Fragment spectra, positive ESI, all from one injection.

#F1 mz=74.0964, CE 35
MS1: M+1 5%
m/z 44.0493 I 121 <C2H6N+ (loss of C2H6)>; m/z 46.0650 I 1778 <C2H8N+ (loss of C2H4)>; m/z 74.0962 I 9999 <C4H12N+ (precursor)>
ID: The ion is C4H12N+. Likely class: Organonitrogen compounds. Possibly formed in the source. Retention time: 496 s.

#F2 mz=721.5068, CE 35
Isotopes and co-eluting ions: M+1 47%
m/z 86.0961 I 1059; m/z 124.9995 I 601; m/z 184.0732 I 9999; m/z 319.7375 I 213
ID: Fragments with one fitting formula: 86.0961 C5H12N+. Ranked ion formulas (unconfirmed): C44H70N2O4P+, score 0.21. Retention time: 493 s.

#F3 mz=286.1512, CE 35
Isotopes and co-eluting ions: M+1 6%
m/z 53.0773 I 302; m/z 59.0602 I 6640 <C2H7N2+>; m/z 112.0503 I 9999 <C4H6N3O+>; m/z 122.9556 I 377; m/z 186.0095 I 454; m/z 268.2870 I 299
ID: Tentative composition C11H20N5O4+. Retention time: 491 s.

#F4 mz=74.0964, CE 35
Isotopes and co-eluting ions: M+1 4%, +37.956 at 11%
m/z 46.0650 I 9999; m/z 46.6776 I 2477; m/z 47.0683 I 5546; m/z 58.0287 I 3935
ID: The ion is C4H12N+. Much of the strong signal is not assigned to this ion. Retention time: 491 s.

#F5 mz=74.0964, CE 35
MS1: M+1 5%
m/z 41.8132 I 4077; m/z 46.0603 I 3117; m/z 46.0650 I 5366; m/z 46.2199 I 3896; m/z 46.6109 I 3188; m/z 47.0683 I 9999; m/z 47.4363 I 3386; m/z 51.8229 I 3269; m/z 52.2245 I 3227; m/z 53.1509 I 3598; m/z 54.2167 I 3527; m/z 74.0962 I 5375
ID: The ion is C4H12N+. Possibly formed in the source. Much of the strong signal is not assigned to this ion. Retention time: 497 s.

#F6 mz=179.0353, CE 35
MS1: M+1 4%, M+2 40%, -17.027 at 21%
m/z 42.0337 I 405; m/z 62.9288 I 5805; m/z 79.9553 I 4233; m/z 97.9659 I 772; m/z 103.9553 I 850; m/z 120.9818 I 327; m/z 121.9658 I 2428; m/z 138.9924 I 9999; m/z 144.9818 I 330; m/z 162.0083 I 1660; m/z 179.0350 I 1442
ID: Reads as inorganic or metal-containing ion. A better scan would help confirm this. Retention time: 492 s.

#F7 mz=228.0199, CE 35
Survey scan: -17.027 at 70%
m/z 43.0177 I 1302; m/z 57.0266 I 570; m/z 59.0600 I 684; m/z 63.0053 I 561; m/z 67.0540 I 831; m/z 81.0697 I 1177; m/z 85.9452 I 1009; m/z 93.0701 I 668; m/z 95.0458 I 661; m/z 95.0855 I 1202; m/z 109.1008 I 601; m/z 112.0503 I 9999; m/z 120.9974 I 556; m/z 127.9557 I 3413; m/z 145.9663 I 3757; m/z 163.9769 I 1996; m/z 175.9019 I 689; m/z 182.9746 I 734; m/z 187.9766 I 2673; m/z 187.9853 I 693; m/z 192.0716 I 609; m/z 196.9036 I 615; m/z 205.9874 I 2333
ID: Reads as inorganic or metal-containing ion. A better scan would help confirm this. Retention time: 490 s.

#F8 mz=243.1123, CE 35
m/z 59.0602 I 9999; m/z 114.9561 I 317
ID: Fragments with one fitting formula: 59.0602 C2H7N2+. Ranked ion formulas (unconfirmed): C14H15N2O2+, score 0.23. Retention time: 499 s.

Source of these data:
Species: Homo sapiens
Acquired on: Thermo Orbitrap Fusion Lumos Tribrid
Health: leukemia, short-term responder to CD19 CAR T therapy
Treatment: untreated control
Material: CAR-T cells
Method: HILIC positive mode
Sample metadata: outcome: Short term responders
Dataset: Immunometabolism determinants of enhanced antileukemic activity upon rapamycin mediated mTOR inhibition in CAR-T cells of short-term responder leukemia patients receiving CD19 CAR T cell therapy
